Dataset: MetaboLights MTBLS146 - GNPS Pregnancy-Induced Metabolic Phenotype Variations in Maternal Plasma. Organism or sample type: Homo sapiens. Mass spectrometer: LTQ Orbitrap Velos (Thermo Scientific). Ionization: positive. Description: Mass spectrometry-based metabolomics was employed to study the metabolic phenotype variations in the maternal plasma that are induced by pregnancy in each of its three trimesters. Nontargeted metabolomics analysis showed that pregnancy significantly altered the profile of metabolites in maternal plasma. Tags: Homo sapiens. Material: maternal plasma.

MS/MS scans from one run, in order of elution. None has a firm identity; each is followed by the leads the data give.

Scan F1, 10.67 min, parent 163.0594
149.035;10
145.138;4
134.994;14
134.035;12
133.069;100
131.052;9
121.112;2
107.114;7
Tentative composition C6H11O5+. A better scan would help confirm this. Much of the strong signal is not assigned to this ion.

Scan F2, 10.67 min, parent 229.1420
212.078;3
211.132;100 (C12H19O3+ loss of H2O)
202.112;2
201.094;5
199.064;3
197.026;8
194.163;2
193.100;8
187.160;8
185.208;2
183.089;3
147.085;44
129.166;33
111.148;6
Tentative composition C12H21O4+. A better scan would help confirm this. (p = 0.68)

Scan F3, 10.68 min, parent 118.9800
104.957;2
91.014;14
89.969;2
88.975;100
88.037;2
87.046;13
Likely inorganic or metal-containing ion. A better scan would help confirm this. (p = 0.78)

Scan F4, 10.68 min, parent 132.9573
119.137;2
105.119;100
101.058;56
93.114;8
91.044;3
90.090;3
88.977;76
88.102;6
Likely inorganic or metal-containing ion. A better scan would help confirm this. (p = 0.70)

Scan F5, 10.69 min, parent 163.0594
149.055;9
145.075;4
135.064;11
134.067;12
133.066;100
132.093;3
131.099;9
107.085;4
Tentative composition C6H11O5+. A better scan would help confirm this. Much of the strong signal is not assigned to this ion.

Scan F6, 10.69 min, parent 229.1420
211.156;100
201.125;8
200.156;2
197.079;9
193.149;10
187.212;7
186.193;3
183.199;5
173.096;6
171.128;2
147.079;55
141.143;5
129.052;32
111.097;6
Tentative composition C12H21O4+. A better scan would help confirm this. Much of the strong signal is not assigned to this ion.

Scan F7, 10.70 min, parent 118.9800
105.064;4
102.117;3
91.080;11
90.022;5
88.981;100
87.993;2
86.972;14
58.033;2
Likely inorganic or metal-containing ion. A better scan would help confirm this. (p = 0.78)

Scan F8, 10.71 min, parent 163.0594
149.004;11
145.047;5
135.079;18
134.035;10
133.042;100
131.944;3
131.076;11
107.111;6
Tentative composition C6H11O5+. A better scan would help confirm this. Much of the strong signal is not assigned to this ion.

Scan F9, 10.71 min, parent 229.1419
212.130;3
211.131;100 (C12H19O3+ loss of H2O)
202.164;2
201.189;5
199.208;2
197.172;8
193.205;14
187.080;9
186.160;4
183.231;3
173.124;3
147.075;44
141.126;3
129.080;37
Tentative composition C12H21O4+. A better scan would help confirm this. (p = 0.88)

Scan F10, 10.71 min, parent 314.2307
255.802;3
255.195;100 (C15H27O3+ loss of C2H5NO)
153.152;20
144.122;2
135.103;13 (C6H15O3+ loss of C11H17NO)
Tentative composition C17H32NO4+. A better scan would help confirm this. (p = 0.63)

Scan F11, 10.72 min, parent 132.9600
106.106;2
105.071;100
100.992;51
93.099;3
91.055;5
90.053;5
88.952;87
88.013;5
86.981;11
Likely inorganic or metal-containing ion. A better scan would help confirm this. (p = 0.78)

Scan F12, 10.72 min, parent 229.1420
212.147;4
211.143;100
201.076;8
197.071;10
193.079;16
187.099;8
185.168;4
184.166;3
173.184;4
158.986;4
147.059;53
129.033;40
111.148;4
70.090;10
Tentative composition C12H21O4+. A better scan would help confirm this. Much of the strong signal is not assigned to this ion.

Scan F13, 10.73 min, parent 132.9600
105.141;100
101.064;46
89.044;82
Likely inorganic or metal-containing ion. A better scan would help confirm this. (p = 0.78)

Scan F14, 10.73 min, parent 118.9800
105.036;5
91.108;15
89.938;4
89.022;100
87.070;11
Likely inorganic or metal-containing ion. A better scan would help confirm this. (p = 0.78)

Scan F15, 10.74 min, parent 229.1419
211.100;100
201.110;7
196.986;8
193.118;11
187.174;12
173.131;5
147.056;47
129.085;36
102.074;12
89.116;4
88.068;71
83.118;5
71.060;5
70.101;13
Tentative composition C12H21O4+. A better scan would help confirm this. Much of the strong signal is not assigned to this ion.

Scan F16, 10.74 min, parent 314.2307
296.282;2
255.196;100 (C15H27O3+ loss of C2H5NO)
153.149;17
135.134;10
Tentative composition C17H32NO4+. A better scan would help confirm this. (p = 0.67)

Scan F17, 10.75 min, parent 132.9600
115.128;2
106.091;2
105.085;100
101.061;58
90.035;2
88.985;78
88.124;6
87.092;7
Likely inorganic or metal-containing ion. A better scan would help confirm this. (p = 0.78)

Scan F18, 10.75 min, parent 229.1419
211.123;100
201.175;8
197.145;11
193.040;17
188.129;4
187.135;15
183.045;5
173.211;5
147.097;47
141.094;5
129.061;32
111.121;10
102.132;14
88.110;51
Tentative composition C12H21O4+. A better scan would help confirm this. Much of the strong signal is not assigned to this ion.

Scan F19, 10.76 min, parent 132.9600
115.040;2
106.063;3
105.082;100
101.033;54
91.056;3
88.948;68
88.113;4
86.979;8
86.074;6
Likely inorganic or metal-containing ion. A better scan would help confirm this. (p = 0.78)

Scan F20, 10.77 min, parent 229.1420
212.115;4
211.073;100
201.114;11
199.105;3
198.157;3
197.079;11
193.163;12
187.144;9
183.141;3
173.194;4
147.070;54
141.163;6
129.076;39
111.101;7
Tentative composition C12H21O4+. A better scan would help confirm this. Much of the strong signal is not assigned to this ion.

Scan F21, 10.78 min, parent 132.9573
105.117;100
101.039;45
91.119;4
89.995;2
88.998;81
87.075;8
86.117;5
Likely inorganic or metal-containing ion. A better scan would help confirm this. (p = 0.53)

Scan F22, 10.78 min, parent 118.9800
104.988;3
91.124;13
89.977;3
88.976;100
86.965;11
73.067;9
Likely inorganic or metal-containing ion. (p = 0.80)

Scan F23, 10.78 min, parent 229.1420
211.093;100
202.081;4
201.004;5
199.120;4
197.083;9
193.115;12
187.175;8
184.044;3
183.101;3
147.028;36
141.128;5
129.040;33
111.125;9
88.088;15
Tentative composition C12H21O4+. A better scan would help confirm this. Much of the strong signal is not assigned to this ion.

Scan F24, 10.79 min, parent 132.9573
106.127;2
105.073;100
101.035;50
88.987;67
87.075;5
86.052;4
Likely inorganic or metal-containing ion. A better scan would help confirm this. (p = 0.67)

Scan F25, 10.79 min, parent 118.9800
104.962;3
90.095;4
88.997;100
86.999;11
Likely inorganic or metal-containing ion. A better scan would help confirm this. (p = 0.78)

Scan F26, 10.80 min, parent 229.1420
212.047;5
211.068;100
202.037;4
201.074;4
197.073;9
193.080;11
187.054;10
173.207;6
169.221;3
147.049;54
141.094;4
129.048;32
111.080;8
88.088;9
Tentative composition C12H21O4+. A better scan would help confirm this. Much of the strong signal is not assigned to this ion.

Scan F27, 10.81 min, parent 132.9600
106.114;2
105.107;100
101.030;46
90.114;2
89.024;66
Likely inorganic or metal-containing ion. A better scan would help confirm this. (p = 0.78)

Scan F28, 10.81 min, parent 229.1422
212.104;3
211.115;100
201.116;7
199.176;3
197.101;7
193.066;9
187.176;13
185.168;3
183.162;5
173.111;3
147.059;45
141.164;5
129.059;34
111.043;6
Tentative composition C12H21O4+. A better scan would help confirm this. Much of the strong signal is not assigned to this ion.

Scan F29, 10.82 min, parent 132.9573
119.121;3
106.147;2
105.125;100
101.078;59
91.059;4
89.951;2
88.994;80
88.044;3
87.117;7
Likely inorganic or metal-containing ion. A better scan would help confirm this. (p = 0.52)
